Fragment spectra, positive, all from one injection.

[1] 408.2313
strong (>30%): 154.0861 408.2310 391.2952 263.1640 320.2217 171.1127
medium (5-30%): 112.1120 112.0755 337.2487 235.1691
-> Low-mass fragments fit 171.1127 C8H15N2O2+, 154.0861 C8H12NO2+, 112.1120 C7H14N+, 112.0755 C6H10NO+. It comes off at 3.3 min.

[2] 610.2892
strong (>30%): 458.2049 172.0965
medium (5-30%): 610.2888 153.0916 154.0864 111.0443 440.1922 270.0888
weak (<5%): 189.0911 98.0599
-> Low-mass fragments fit 172.0965 C8H14NO3+, 154.0864 C8H12NO2+, 153.0916 C9H13O2+, 111.0443 C6H7O2+. It comes off at 3.4 min.

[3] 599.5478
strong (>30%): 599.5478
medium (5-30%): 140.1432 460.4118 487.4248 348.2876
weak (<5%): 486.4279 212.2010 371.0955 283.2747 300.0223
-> C35H67N8+; most likely C35H66N8 as [M+H]+. No structure assigned. Likely class: Organonitrogen compounds. Estimated probability 0.87. It comes off at 3.4 min.
Possible structures for C35H66N8 [M+H]+ (probability): CC(C)(C)CC(C)(C)Nc1nc2nc(n1)N(C1CC(C)(C)NC(C)(C)C1)CCCCCCN2C1CC(C)(C)NC(C)(C)C1 0.25 | Cc1nc(NC2CCCCC2)nc(N(CCCCCCN(C)C2CC(C)(C)NC(C)(C)C2)C2CC(C)(C)NC(C)(C)C2)n1 0.06 | not listed 0.69
Peak assignments: m/z 140.1432 C9H18N+ | m/z 348.2876 C18H34N7+ | m/z 460.4118 C26H50N7+ (C9H17N lost) | m/z 486.4279 C28H52N7+ (C7H15N lost) | m/z 487.4248 C27H51N8+ (C8H16 lost) | m/z 599.5478 C35H67N8+ precursor

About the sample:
Sample origin: Tunicata
Mass spectrometer: 6545 Q-TOF LC/MS
Preparation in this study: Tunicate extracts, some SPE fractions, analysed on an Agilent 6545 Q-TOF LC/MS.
Material: tunicate
Method: Agilent 6545 Q-TOF LC/MS
Study: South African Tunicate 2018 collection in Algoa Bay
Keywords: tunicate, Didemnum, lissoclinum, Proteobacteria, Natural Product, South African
